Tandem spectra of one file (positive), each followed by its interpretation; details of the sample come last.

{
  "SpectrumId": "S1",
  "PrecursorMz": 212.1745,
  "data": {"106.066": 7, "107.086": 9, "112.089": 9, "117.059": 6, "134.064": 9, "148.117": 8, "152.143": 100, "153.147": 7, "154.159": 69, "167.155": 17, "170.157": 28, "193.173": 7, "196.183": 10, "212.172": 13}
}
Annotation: Small ions: 167.155 C10H19N2+, 154.159 C10H20N+. RT = 3.4 min

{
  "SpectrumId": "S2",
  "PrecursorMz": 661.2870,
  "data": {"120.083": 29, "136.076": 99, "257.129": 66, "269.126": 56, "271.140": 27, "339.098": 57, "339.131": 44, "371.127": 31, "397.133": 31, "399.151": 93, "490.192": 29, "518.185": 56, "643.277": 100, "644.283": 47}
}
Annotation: Mass differences fit H2O to 643.277. Small ions: 136.076 C8H10NO+. Possible markers: 136.076 (tyrosine immonium). RT = 3.4 min

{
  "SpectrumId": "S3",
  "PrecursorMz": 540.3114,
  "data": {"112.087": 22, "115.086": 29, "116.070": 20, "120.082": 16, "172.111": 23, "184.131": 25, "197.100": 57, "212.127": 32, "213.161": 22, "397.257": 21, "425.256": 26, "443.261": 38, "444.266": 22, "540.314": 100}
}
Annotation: Small ions: 116.070 C5H10NO2+, 112.087 C5H10N3+. RT = 3.5 min

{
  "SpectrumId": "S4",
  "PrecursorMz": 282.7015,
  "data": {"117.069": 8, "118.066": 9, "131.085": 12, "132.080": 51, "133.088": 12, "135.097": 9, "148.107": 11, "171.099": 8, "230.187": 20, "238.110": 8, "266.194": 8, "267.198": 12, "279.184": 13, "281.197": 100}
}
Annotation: No annotation. RT = 3.9 min

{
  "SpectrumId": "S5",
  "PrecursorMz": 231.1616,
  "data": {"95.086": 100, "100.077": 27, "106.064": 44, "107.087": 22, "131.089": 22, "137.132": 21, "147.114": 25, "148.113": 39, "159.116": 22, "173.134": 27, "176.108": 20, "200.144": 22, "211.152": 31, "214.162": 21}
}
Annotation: Small ions: 148.113 C10H14N+, 95.086 C7H11+. RT = 4.0 min

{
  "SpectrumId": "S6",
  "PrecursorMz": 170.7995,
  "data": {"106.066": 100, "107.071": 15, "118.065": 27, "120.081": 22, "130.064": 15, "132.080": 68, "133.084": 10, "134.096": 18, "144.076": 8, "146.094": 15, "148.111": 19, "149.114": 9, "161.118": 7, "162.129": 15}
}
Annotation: Unassigned. RT = 4.0 min

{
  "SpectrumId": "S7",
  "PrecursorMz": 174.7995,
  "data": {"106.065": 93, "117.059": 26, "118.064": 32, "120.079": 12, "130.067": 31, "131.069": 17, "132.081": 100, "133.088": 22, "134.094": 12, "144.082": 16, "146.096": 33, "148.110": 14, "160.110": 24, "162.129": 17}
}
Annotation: No annotation. RT = 4.1 min

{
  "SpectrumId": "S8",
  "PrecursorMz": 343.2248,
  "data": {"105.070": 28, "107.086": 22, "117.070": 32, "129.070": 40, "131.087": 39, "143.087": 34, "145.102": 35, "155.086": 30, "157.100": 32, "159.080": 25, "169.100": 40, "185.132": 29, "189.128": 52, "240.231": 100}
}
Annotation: Small ions: 129.070 C10H9+, 117.070 C9H9+, 105.070 C8H9+. RT = 4.8 min

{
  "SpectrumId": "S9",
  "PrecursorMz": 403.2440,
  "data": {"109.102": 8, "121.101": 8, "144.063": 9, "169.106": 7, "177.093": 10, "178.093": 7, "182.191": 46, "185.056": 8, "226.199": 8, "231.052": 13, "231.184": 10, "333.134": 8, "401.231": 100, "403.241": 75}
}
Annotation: Small ions: 121.101 C9H13+. RT = 5.1 min

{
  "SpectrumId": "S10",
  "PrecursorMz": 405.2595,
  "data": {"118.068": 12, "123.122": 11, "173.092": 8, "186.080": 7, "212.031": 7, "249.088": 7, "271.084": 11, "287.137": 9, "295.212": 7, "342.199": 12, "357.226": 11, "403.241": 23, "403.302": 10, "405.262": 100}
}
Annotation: Small ions: 173.092 C7H13N2O3+. RT = 5.1 min

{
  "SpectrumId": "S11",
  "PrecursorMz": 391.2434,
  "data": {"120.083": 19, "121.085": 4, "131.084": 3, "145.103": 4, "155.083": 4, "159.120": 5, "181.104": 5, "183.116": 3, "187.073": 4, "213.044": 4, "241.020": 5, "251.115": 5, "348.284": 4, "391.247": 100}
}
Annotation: No annotation. RT = 5.2 min

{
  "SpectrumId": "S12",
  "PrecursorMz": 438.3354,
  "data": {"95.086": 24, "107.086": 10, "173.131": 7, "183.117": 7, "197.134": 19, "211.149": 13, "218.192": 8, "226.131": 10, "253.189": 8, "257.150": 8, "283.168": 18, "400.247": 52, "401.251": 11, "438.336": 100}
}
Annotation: Small ions: 107.086 C8H11+. RT = 5.3 min

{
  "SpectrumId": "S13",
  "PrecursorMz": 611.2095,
  "data": {"269.125": 3, "313.185": 3, "317.099": [100, "C15H18NaO6+"], "318.104": 20, "319.105": 3, "357.171": 4, "357.202": [10, "C20H30NaO4+"], "358.211": 4, "366.227": 3, "381.049": 5, "385.214": 3, "592.281": 5, "608.361": 4, "609.356": 3}
}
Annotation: Tentative composition C30H36NaO12+. Confidence 0.85. RT = 5.4 min

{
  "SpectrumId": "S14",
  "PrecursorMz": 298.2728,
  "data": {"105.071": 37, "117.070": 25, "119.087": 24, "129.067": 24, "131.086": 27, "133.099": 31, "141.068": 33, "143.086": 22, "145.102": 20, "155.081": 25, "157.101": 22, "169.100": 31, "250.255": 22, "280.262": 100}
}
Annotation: Mass differences fit H2O to 280.262. RT = 5.5 min

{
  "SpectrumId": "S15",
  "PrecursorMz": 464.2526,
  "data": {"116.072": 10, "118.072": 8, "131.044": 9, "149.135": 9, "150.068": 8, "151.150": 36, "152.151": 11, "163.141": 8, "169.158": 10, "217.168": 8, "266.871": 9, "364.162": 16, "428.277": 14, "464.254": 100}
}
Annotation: Mass differences fit HCl to 428.277. RT = 5.6 min

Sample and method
Source given for the study: Coral
Instrument: Q Exactive
Study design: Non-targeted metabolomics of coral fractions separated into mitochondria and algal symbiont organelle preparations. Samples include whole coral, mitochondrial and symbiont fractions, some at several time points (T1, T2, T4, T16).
Data set: Coral Organelles
Keywords: Coral, non-targted metabolomics
